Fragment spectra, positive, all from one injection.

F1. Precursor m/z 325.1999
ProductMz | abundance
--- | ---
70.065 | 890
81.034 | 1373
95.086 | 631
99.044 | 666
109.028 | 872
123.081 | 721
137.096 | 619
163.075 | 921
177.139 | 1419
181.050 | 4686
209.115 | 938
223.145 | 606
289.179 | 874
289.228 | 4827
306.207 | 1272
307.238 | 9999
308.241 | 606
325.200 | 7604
Tentative composition C18H29O5+. A better scan would help confirm this. Observed at 224 s.

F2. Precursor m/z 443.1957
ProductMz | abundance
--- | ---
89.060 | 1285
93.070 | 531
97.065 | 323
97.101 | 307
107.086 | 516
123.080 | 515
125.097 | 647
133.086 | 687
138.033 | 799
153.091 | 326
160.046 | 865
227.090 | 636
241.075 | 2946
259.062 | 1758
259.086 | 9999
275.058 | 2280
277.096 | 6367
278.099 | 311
Formula candidates: C19H31N4O6S+ (score 0.11, explains 91%). By mass alone: 133.086 C6H13O3+, 125.097 C8H13O+, 123.080 C8H11O+, 107.086 C8H11+, 93.070 C7H9+, 89.060 C4H9O2+. Observed at 223 s.

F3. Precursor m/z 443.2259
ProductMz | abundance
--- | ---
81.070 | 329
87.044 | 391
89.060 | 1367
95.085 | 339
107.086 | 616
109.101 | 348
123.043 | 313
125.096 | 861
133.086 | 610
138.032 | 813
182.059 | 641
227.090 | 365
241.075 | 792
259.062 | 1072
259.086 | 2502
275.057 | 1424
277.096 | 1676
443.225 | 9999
By mass alone: 133.086 C6H13O3+, 125.096 C8H13O+, 109.101 C8H13+, 107.086 C8H11+, 95.085 C7H11+, 89.060 C4H9O2+, 87.044 C4H7O2+, 81.070 C6H9+. Possible markers: 133.086 (polyethylene glycol unit), 89.060 (polyethylene glycol unit). Observed at 224 s.

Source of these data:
Acquired on: Q Exactive
Study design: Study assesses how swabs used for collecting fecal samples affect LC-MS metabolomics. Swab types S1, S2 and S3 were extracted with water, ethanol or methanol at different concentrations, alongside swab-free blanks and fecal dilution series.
Run details: run type: blank; method: C18 RP-UHPLC Q Exactive positive
Project: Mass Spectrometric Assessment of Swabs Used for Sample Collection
